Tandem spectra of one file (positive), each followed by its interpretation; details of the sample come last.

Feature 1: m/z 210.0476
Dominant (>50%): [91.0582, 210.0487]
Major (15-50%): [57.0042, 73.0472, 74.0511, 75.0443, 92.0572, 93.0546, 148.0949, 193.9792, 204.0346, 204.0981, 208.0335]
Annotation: By mass alone: 75.0443 C3H7O2+. No formula scored well. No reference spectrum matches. Retention time: 0.2 min.

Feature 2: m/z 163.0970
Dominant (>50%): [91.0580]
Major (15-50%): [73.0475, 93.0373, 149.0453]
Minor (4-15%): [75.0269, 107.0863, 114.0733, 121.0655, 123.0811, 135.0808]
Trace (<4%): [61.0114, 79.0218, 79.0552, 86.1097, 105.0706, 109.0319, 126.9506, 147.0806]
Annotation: No formula scored well. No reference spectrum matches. Retention time: 0.2 min.

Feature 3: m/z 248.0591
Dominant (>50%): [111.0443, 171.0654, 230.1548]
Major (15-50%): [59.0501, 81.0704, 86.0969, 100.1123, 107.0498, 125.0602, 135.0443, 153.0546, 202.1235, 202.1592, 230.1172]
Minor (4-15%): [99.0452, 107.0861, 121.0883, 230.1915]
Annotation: By mass alone: 125.0602 C7H9O2+, 111.0443 C6H7O2+, 107.0861 C8H11+, 107.0498 C7H7O+, 86.0969 C5H12N+, 81.0704 C6H9+. Commonly read as 86.0969 (leucine or isoleucine immonium), though other structures fit. No formula scored well. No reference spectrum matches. Retention time: 0.3 min.

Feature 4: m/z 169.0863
Dominant (>50%): [81.0705 [C6H9+ (loss of C3H4O3)], 95.0860 [C7H11+ (loss of C2H2O3)], 123.0807 [C8H11O+ (loss of CH2O2)], 163.9877]
Major (15-50%): [55.0186 [C3H3O+], 67.0549 [C5H7+], 69.0705 [C5H9+], 71.0498 [C4H7O+ (loss of C5H6O2)], 79.0548 [C6H7+ (loss of C3H6O3)], 105.0703 [C8H9+ (loss of CH2O2 + H2O)], 109.0652 [C7H9O+ (loss of C2H4O2)], 109.1016, 123.1171, 125.0599 [C7H9O2+ (loss of C2H4O)], 127.0756 [C7H11O2+ (loss of C2H2O)], 145.9772, 151.0753 [C9H11O2+ (loss of H2O)], 169.0856 [C9H13O3+ precursor]]
Annotation: Ion formula C9H13O3+; adduct and structure open. (p = 0.99). Retention time: 0.3 min.

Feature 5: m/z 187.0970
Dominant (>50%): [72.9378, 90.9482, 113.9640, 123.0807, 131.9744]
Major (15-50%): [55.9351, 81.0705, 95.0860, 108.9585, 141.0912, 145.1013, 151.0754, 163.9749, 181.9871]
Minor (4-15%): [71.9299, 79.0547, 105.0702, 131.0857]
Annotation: Ion formula C9H15O4+; adduct and structure open. This ion alone may not settle the call. Some main peaks are unassigned, so the spectrum may be mixed. Retention time: 0.3 min.

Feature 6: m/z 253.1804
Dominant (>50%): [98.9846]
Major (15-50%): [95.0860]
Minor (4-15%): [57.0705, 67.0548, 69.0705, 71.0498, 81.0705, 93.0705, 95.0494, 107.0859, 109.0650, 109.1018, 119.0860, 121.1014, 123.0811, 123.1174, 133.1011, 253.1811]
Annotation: Ion formula C15H25O3+; adduct and structure open. Some main peaks are unassigned, so the spectrum may be mixed. Retention time: 0.4 min.

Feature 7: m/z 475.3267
Dominant (>50%): [475.3255 [C24H44N4NaO4+ precursor]]
Major (15-50%): [74.0970 [C4H12N+]]
Trace (<4%): [98.0860, 298.0987, 325.2328]
Annotation: [M+Na]+ of C24H44N4O4; best candidate, uncertain: O=C1CCCCC(=O)NCCCCCCNC(=O)CCCCC(=O)NCCCCCCN1. Class: Lactams. This ion alone may not settle the call. (p = 0.63). Retention time: 0.4 min.

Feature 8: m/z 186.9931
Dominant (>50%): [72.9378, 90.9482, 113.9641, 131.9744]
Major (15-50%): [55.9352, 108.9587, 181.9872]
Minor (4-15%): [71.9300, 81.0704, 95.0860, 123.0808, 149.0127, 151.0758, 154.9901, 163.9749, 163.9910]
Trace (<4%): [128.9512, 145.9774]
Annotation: Likely inorganic or metal-containing ion. (p = 0.80). Retention time: 0.4 min.

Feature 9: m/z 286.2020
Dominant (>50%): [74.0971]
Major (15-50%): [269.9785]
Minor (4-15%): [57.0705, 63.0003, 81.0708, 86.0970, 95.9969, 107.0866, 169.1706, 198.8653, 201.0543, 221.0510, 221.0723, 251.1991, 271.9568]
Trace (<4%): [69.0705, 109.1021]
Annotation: Candidate ion formulas, none certain: C15H28NO4+, score 0.51. Top candidate: [M+H]+ of C15H27NO4. Assuming C15H28NO4+: fragment formulas: 107.0866 C8H11+, 86.0970 C5H12N+, 81.0708 C6H9+, 74.0971 C4H12N+, 57.0705 C4H9+. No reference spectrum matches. Retention time: 0.4 min.

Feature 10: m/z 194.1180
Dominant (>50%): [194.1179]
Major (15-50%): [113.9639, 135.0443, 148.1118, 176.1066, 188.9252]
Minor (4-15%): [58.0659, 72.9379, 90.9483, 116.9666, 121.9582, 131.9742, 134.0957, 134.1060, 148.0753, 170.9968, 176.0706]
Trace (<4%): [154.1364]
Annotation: Likely formula C11H15NO2 ([M+H]+, ion C11H16NO2+). Retention time: 0.4 min.

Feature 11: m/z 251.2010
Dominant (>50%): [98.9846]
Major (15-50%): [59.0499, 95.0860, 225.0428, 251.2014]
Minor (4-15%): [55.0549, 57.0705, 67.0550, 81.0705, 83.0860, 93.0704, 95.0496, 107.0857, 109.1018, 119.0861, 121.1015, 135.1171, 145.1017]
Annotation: Likely formula C16H26O2 ([M+H]+, ion C16H27O2+). Retention time: 0.5 min.

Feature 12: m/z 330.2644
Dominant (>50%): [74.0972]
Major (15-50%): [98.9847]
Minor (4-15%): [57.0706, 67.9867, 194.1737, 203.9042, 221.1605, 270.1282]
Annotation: By mass alone: 74.0972 C4H12N+. Candidate ion formulas, none certain: C18H36NO4+, score 0.46. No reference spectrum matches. Retention time: 0.5 min.

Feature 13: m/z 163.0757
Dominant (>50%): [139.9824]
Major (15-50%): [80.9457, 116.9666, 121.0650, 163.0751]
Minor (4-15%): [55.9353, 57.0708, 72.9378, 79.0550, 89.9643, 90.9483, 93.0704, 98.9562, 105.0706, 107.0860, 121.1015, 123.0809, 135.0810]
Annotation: Best ion formula, uncertain: C10H11O2+. This spectrum alone may not be enough to confirm it. Some main peaks are unassigned, so the spectrum may be mixed. Retention time: 0.5 min.

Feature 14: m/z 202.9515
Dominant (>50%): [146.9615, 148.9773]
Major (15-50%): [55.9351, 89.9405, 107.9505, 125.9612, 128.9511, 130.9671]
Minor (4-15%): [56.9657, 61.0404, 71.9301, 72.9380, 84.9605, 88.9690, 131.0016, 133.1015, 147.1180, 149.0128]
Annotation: Likely inorganic or metal-containing ion. (p = 0.80). Retention time: 0.5 min.

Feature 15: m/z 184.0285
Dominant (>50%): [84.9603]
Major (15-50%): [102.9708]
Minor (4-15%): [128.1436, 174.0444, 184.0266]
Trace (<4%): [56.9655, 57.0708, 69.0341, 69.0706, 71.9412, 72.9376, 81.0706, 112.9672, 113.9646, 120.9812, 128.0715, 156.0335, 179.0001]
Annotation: Likely inorganic or metal-containing ion. (p = 0.80). Retention time: 0.5 min.

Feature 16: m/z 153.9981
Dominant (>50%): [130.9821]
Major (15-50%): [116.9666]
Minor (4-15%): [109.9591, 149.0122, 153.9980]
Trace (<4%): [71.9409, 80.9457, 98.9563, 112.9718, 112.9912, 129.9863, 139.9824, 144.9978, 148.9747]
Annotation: Likely inorganic or metal-containing ion. (p = 0.80). Retention time: 1.0 min.

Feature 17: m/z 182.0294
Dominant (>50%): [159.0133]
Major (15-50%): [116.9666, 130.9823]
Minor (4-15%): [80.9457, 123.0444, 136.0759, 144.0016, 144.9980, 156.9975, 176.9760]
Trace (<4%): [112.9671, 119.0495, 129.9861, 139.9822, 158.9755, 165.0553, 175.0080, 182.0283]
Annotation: No formula scored well. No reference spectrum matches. Retention time: 1.1 min.

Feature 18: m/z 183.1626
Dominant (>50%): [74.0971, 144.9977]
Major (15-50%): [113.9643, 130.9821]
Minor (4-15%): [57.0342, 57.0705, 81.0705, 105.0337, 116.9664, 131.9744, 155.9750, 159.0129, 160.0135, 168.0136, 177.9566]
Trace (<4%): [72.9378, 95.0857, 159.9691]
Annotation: By mass alone: 74.0971 C4H12N+. No formula scored well. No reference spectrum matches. Retention time: 1.1 min.

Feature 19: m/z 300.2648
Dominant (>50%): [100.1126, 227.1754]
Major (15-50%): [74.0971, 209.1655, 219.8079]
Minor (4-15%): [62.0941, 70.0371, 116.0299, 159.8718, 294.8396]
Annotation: By mass alone: 100.1126 C6H14N+, 74.0971 C4H12N+. No formula scored well. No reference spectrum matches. Retention time: 1.2 min.

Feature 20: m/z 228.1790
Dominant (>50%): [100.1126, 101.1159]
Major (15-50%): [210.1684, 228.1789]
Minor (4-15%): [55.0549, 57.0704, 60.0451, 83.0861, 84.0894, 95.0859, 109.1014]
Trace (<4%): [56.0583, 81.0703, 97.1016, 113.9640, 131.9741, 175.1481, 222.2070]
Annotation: Losses from the precursor: H2O to 210.1684. By mass alone: 100.1126 C6H14N+, 95.0859 C7H11+, 83.0861 C6H11+, 55.0549 C4H7+. No formula scored well. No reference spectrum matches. Retention time: 1.6 min.

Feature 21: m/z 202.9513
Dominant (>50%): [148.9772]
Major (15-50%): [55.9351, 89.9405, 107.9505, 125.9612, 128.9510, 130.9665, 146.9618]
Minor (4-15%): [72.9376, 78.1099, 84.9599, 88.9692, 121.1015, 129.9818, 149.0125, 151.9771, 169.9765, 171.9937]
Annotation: Likely inorganic or metal-containing ion. (p = 0.80). Retention time: 1.7 min.

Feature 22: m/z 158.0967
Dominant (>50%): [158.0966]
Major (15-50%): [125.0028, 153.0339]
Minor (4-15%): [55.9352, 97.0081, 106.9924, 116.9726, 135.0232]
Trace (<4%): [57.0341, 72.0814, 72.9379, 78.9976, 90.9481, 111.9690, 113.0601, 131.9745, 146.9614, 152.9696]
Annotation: No formula scored well. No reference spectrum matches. Retention time: 2.0 min.

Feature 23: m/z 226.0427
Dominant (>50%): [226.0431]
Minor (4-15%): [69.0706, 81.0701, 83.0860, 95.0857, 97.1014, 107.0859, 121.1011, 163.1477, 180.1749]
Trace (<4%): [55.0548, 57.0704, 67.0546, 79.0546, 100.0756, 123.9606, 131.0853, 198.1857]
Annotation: No formula scored well. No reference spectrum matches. Retention time: 2.0 min.

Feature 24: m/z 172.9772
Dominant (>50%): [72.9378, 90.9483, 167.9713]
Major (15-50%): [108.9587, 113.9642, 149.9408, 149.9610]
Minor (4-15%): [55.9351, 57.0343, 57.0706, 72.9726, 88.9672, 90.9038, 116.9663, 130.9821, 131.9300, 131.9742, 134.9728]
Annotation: Likely inorganic or metal-containing ion. (p = 0.80). Retention time: 2.0 min.

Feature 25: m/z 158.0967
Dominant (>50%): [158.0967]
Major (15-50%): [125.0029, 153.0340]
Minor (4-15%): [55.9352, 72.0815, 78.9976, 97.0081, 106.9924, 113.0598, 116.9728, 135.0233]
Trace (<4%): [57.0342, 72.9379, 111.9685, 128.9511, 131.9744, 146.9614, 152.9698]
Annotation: No formula scored well. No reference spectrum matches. Retention time: 2.6 min.

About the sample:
Mass spectrometer: Q Exactive HF
Preparation in this study: Methanol extract or standards injected on Kinetex C18 micro-flow column (150x1 mm) with water/acetonitrile 0.1% formic acid gradient; post-column ammonium acetate make-up and chymotrypsin infusion; Q Exactive HF, positive mode.
Method: native setup
Run type: pooled QC
Title: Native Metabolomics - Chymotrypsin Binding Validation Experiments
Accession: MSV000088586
